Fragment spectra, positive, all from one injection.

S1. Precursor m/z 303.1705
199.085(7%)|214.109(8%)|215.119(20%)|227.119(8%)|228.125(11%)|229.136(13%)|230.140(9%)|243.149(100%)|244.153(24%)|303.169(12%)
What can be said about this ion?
Ion C17H23N2O3+, likely [M+H]+ of C17H22N2O3; structure open. This scan alone may not settle the call. (p = 0.73). Eluted at 290 s.
Annotated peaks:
228.125 C14H16N2O+•
243.149 C15H19N2O+ (C2H4O2 lost)
303.169 C17H23N2O3+ (precursor)

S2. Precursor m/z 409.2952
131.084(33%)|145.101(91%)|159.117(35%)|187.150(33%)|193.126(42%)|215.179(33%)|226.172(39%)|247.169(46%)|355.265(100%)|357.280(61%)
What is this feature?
Low-mass fragments fit 159.117 C12H15+, 145.101 C11H13+. Formula: undetermined. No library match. Eluted at 326 s.

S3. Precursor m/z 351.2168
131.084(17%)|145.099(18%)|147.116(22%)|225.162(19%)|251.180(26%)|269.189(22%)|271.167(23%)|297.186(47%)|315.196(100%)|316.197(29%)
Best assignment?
Ion C20H31O5+, likely [M+H]+ of C20H30O5; structure open. This scan alone may not settle the call. (p = 0.71). Eluted at 236 s.
Annotated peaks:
131.084 C10H11+
147.116 C11H15+
269.189 C19H25O+ (CH6O4 lost)
297.186 C20H25O2+ (3 H2O lost)
315.196 C20H27O3+ (2 H2O lost)

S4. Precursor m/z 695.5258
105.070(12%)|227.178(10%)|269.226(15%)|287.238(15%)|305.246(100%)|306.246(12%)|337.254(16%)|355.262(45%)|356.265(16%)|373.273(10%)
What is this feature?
Tentatively cholic acid-C20:4, CCCCCC=CCC=CCC=CCC=CCCCC(=O)OC1CCC2(C)C(C1)CC(O)C1C2CC(O)C2(C)C(C(C)CCC(=O)O)CCC12 or a related isomer (C44H70O6, [M+H]+). (p = 0.56). Eluted at 549 s.
Annotated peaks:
105.070 C8H9+
269.226 C20H29+
305.246 C20H33O2+
355.262 C24H35O2+
373.273 C24H37O3+
Possible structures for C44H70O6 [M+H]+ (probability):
cholic acid-C20:4, CCCCCC=CCC=CCC=CCC=CCCCC(=O)OC1CCC2(C)C(C1)CC(O)C1C2CC(O)C2(C)C(C(C)CCC(=O)O)CCC12: 0.15
not listed: 0.85

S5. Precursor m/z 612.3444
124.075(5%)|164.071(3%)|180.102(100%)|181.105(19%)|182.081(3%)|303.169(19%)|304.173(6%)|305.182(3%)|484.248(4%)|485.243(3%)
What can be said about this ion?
Best ion formula, uncertain: C33H47N4O7+. The selected precursor is its M+1 isotope peak. (p = 0.64). Eluted at 272 s.

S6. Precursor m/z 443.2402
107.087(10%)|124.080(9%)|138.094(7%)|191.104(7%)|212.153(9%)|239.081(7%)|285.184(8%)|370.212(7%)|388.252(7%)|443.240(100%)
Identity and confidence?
Best ion formula, uncertain: C24H36NaO6+. This ion alone may not settle the call. Eluted at 285 s.

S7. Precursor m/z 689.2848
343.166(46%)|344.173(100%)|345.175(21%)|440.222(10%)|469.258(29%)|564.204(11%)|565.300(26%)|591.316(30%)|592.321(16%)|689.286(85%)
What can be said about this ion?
Tentative formulas, best first: C33H45N4O10S+ (92% of fragment height). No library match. Eluted at 218 s.

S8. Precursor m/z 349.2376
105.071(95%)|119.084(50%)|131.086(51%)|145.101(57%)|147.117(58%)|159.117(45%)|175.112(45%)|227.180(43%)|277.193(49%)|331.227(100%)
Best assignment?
Ion C21H33O4+, likely [M+H]+ of C21H32O4; structure open. (p = 0.75). Eluted at 194 s.
Annotated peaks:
119.084 C9H11+
131.086 C10H11+
145.101 C11H13+
147.117 C11H15+
159.117 C12H15+
175.112 C12H15O+
227.180 C17H23+
277.193 C21H25+ (H8O4 lost)
331.227 C21H31O3+ (H2O lost)

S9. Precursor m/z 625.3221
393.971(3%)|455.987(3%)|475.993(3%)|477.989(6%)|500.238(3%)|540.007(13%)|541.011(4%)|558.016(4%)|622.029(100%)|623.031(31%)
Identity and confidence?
Best ion formula, uncertain: C33H45N4O8+. This ion alone may not settle the call. Much of the strong signal is not assigned to this ion. Eluted at 283 s.

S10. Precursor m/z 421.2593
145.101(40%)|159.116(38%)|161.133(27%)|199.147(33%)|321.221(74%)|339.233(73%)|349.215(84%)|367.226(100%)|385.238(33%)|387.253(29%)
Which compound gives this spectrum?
Ion C24H37O6+, likely [M+H]+ of C24H36O6; structure open. (p = 0.77). Eluted at 285 s.
Annotated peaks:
145.101 C11H13+
159.116 C12H15+
161.133 C12H17+
199.147 C15H19+
321.221 C23H29O+
339.233 C23H31O2+ (CH6O4 lost)
349.215 C24H29O2+ (H8O4 lost)
367.226 C24H31O3+ (3 H2O lost)

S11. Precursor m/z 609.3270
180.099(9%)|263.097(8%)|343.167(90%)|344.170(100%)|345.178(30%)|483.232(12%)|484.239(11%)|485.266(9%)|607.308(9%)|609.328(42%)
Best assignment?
Ion C33H45N4O7+, likely [M+H]+ of C33H44N4O7; structure open. Likely class: Tetrapyrroles and derivatives. This scan alone may not settle the call. (p = 0.86). Eluted at 225 s.
Annotated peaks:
343.167 C22H21N3O+•
344.170 C16H26NO7+
345.178 C16H27NO7+•
609.328 C33H45N4O7+ (precursor)

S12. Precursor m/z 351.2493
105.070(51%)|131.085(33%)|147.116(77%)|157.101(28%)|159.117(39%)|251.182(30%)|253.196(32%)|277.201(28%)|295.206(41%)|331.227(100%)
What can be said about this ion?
Low-mass fragments fit 131.085 C10H11+, 105.070 C8H9+. Formula: undetermined. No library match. Eluted at 193 s.

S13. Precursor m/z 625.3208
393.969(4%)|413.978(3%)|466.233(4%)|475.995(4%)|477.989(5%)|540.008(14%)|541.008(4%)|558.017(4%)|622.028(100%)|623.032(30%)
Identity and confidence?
Best ion formula, uncertain: C31H46N4NaO8+. This ion alone may not settle the call. Much of the strong signal is not assigned to this ion. Eluted at 241 s.

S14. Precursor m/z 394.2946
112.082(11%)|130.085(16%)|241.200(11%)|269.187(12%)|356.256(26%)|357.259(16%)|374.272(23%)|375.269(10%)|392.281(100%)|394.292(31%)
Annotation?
Best ion formula, uncertain: C23H40NO4+. Eluted at 237 s.

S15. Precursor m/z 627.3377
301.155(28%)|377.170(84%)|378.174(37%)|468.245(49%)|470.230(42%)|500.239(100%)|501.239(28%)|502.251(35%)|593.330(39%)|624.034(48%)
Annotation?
Best ion formula, uncertain: C33H47N4O8+. This spectrum alone may not be enough to confirm it. (p = 0.56). Eluted at 247 s.
Annotated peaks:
301.155 C17H21N2O3+
377.170 C19H25N2O6+
468.245 C23H36N2O8+•
500.239 C26H34N3O7+
501.239 C30H33N2O5+

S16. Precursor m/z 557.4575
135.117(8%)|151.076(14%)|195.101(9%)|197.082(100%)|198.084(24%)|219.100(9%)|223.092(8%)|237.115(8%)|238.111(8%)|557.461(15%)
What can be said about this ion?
Best ion formula, uncertain: C36H61O4+. This scan alone may not settle the call. Eluted at 515 s.

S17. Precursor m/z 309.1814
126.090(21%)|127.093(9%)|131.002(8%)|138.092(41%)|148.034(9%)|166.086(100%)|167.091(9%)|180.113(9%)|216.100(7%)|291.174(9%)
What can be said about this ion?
Best ion formula, uncertain: C16H25N2O4+. This scan alone may not settle the call. (p = 0.83). Eluted at 213 s.
Annotated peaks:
166.086 C9H12NO2+

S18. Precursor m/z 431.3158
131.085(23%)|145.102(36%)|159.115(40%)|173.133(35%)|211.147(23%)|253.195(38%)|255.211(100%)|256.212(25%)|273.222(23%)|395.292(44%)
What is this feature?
Ion C27H43O4+, likely [M+H-2H2O]+ of C27H46O6; structure open. Likely class: Steroids and steroid derivatives. (p = 0.79). Eluted at 268 s.
Annotated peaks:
131.085 C10H11+
145.102 C11H13+
173.133 C13H17+
253.195 C19H25+
255.211 C19H27+
273.222 C19H29O+
395.292 C27H39O2+ (2 H2O lost)

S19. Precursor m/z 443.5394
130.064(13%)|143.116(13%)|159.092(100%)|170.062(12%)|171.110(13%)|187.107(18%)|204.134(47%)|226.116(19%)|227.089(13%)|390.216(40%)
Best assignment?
Low-mass fragments fit 159.092 C10H11N2+, 130.064 C9H8N+. Formula: undetermined. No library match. Eluted at 190 s.

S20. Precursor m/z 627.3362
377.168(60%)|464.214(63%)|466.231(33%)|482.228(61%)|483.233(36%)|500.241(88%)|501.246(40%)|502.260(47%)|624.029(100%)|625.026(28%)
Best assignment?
Ion C33H47N4O8+, likely [M+H]+ of C33H46N4O8; structure open. This scan alone may not settle the call. (p = 0.71). Eluted at 274 s.
Annotated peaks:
464.214 C23H32N2O8+•
466.231 C26H32N3O5+
482.228 C26H32N3O6+
500.241 C31H34NO5+
502.260 C31H36NO5+

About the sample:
Organism or sample type: Mus musculus
Mass spectrometer: impact
Sample: extract: methanol-water (1:1); method: C18 RP-UHPLC, Bruker Maxis Impact, positive ESI; health: healthy; material: caecum tissue
Dataset: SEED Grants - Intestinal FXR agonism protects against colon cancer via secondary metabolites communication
